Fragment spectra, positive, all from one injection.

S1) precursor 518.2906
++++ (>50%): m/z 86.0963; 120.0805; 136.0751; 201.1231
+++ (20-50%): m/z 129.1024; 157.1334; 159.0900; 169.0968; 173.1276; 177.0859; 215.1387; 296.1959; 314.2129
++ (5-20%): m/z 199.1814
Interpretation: Small ions: 169.0968 C8H13N2O2+, 157.1334 C8H17N2O+, 136.0751 C8H10NO+, 129.1024 C6H13N2O+, 120.0805 C8H10N+, 86.0963 C5H12N+. No formula scored well. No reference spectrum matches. RT = 4.2 min

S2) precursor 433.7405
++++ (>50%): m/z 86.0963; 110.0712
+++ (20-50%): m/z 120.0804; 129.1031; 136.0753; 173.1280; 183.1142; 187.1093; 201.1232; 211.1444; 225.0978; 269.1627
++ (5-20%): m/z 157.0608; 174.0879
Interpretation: Small ions: 173.1280 C8H17N2O2+, 157.0608 C6H9N2O3+, 136.0753 C8H10NO+, 120.0804 C8H10N+, 110.0712 C5H8N3+, 86.0963 C5H12N+. No formula scored well. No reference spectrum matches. RT = 3.8 min

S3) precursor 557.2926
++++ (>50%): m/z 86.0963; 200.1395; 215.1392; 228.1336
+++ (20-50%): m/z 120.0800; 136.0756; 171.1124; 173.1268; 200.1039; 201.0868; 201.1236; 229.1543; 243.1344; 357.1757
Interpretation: Small ions: 171.1124 C8H15N2O2+, 136.0756 C8H10NO+, 86.0963 C5H12N+. No formula scored well. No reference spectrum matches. RT = 4.0 min

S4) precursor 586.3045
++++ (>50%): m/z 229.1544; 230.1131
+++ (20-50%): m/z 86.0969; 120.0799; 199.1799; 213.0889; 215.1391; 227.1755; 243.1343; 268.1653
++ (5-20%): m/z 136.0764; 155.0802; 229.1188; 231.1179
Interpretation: No formula scored well. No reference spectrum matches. RT = 4.4 min

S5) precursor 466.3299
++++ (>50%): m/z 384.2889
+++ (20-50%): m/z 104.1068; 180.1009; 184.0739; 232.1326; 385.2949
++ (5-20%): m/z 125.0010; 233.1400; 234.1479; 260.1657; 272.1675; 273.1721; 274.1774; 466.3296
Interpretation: Ion formula probably C23H49NO6P+. RT = 6.1 min

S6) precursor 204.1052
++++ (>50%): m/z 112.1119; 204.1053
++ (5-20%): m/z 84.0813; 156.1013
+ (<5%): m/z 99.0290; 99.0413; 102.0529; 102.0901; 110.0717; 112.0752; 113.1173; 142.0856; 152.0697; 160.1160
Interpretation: Mass differences fit CH4S to 156.1013. Candidate ion formulas, none certain: C9H18NO2S+ 0.54. The first would be C9H17NO2S as [M+H]+. Assuming C9H18NO2S+: assigned ions: 156.1013 C8H14NO2+, 142.0856 C7H12NO2+, 112.1119 C7H14N+, 84.0813 C5H10N+. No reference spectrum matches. RT = 0.9 min

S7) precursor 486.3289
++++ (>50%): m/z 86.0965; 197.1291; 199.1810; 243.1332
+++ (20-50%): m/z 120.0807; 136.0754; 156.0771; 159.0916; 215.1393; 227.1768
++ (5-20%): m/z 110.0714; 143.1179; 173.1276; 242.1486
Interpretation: Ion formula probably C23H44N5O6+. RT = 4.1 min.
Peaks:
m/z 86.0965 C5H12N+
m/z 110.0714 C5H8N3+
m/z 120.0807 C8H10N+
m/z 136.0754 C8H10NO+
m/z 143.1179 C7H15N2O+
m/z 156.0771 C6H10N3O2+
m/z 159.0916 C10H11N2+
m/z 173.1276 C8H17N2O2+
m/z 197.1291 C10H17N2O2+
m/z 199.1810 C11H23N2O+
m/z 215.1393 C10H19N2O3+
m/z 243.1332 C11H19N2O4+

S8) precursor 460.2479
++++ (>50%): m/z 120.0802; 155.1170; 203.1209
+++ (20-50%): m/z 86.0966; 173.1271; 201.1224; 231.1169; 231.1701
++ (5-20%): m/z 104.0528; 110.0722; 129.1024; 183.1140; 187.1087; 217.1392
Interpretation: Small ions: 129.1024 C6H13N2O+, 120.0802 C8H10N+, 86.0966 C5H12N+. No formula scored well. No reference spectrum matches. RT = 4.1 min

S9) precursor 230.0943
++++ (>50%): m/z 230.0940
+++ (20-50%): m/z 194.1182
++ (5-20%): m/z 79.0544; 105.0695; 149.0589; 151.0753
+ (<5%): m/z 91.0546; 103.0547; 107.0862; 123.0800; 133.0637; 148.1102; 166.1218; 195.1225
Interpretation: Ion formula probably C11H17ClNO2+. RT = 1.5 min.
Peaks:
m/z 79.0544 C6H7+
m/z 91.0546 C7H7+
m/z 103.0547 C8H7+
m/z 105.0695 C8H9+
m/z 107.0862 C8H11+
m/z 123.0800 C8H11O+
m/z 133.0637 C9H9O+ (C2H8ClNO lost)
m/z 151.0753 C9H11O2+ (C2H6ClN lost)
m/z 166.1218 C10H16NO+ (CHClO lost)
m/z 194.1182 C11H16NO2+ (HCl lost)
m/z 230.0940 precursor

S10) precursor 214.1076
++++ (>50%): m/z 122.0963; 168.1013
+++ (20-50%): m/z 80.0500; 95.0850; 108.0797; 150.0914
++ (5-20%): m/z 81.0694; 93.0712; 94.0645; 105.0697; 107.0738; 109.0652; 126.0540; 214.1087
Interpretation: [M+H]+ of C10H15NO4; best candidate, uncertain: kainic acid, C=C(C)C1CNC(C(=O)O)C1CC(=O)O. Likely class: Carboxylic acids and derivatives. RT = 1.5 min.
Peaks:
m/z 80.0500 C5H6N+
m/z 81.0694 C6H9+
m/z 94.0645 C6H8N+
m/z 95.0850 C7H11+
m/z 105.0697 C8H9+
m/z 107.0738 C7H9N+•
m/z 108.0797 C7H10N+
m/z 109.0652 C7H9O+
m/z 122.0963 C8H12N+ (C2H4O4 lost)
m/z 126.0540 C6H8NO2+ (C4H8O2 lost)
m/z 150.0914 C9H12NO+ (CH2O2 + H2O lost)
m/z 168.1013 C9H14NO2+ (CH2O2 lost)
m/z 214.1087 precursor
Possible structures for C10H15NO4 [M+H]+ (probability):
kainic acid, C=C(C)C1CNC(C(=O)O)C1CC(=O)O (0.52)
CC1(C)OC(=O)CC2C(C(=O)O)NCC21 (0.16)
C=C(C)C1CNC(CC(=O)O)(C(=O)O)C1 (0.07)
other (0.25)

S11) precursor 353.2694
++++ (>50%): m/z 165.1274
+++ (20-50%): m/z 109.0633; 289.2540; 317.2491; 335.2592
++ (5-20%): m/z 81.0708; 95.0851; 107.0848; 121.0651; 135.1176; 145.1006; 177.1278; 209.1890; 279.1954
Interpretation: Likely formula C21H36O4 ([M+H]+, ion C21H37O4+). RT = 7.0 min.
Peaks:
m/z 95.0851 C7H11+
m/z 107.0848 C8H11+
m/z 121.0651 C8H9O+
m/z 135.1176 C10H15+
m/z 145.1006 C11H13+
m/z 165.1274 C11H17O+
m/z 177.1278 C12H17O+
m/z 209.1890 C14H25O+
m/z 279.1954 C17H27O3+ (C4H10O lost)

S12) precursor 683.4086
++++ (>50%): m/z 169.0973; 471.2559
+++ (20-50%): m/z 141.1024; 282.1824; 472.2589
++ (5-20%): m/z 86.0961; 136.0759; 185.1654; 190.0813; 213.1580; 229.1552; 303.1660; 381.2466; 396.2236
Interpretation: Small ions: 169.0973 C8H13N2O2+, 141.1024 C7H13N2O+, 136.0759 C8H10NO+, 86.0961 C5H12N+. No formula scored well. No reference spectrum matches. RT = 3.8 min

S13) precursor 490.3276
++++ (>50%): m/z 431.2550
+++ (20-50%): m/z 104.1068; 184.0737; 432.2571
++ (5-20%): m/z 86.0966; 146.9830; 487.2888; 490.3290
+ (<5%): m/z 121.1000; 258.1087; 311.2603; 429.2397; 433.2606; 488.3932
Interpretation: Composition C23H50NNaO6P+; not identified further. This ion alone may not settle the call. RT = 6.3 min

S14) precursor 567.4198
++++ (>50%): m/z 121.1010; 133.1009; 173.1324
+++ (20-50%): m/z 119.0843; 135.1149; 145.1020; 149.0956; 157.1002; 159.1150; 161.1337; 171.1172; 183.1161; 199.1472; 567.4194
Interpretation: Likely formula C40H54O2 ([M+H]+, ion C40H55O2+). Likely class: Prenol lipids. RT = 7.2 min.
Peaks:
m/z 121.1010 C9H13+
m/z 133.1009 C10H13+
m/z 149.0956 C10H13O+
m/z 157.1002 C12H13+
m/z 171.1172 C13H15+
m/z 173.1324 C13H17+
m/z 183.1161 C14H15+
m/z 199.1472 C15H19+
m/z 567.4194 precursor
Possible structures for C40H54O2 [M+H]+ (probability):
CC(C#CC1=C(C)CC(O)CC1(C)C)=CC=CC(C)=CC=CC=C(C)CCC=C(C)C#CC1=C(C)CC(O)CC1(C)C (0.15)
other (0.85)

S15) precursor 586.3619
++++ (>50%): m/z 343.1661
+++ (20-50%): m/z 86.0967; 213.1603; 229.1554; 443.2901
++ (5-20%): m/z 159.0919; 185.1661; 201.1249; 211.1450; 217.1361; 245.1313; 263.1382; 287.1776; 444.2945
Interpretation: Composition C31H48N5O6+; not identified further. This scan alone may not settle the call. RT = 4.5 min

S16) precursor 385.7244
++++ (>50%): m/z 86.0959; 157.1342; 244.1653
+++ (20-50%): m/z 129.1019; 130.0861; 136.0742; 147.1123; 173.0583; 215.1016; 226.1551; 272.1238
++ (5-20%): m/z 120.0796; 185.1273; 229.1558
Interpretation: Small ions: 147.1123 C6H15N2O2+, 130.0861 C6H12NO2+, 129.1019 C6H13N2O+, 86.0959 C5H12N+. No formula scored well. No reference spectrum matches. RT = 3.3 min

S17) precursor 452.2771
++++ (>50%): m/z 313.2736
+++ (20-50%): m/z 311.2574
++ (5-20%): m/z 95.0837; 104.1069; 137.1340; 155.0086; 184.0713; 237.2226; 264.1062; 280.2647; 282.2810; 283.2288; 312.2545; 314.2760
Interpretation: Composition C21H43NO7P+; not identified further. Likely class: Glycerophospholipids. This scan alone may not settle the call. RT = 6.3 min.
Peaks:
m/z 104.1069 C5H14NO+
m/z 283.2288 C20H29N+•
m/z 311.2574 C19H35O3+
m/z 313.2736 C19H37O3+

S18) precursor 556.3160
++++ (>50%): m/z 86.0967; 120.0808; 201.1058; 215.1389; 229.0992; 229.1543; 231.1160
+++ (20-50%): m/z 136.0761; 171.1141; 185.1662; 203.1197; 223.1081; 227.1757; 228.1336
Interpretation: Small ions: 120.0808 C8H10N+, 86.0967 C5H12N+. No formula scored well. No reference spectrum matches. RT = 4.2 min

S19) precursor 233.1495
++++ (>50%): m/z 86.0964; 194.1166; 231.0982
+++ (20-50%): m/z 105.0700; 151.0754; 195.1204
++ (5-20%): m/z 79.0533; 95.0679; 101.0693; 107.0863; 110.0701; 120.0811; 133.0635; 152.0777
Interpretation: Ion formula probably C10H21N2O4+. The call may need more than this one scan. RT = 1.7 min

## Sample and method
Organism or sample type: Kyphosus
Mass spectrometer: maXis
Run details: material: gut digesta; method: polar C18, ESI positive, DDA, maXis HD; extract: 50% MeOH/H2O; gut section: hindgut 3
Project: Fishgut Samples from Kona June 2019
MassIVE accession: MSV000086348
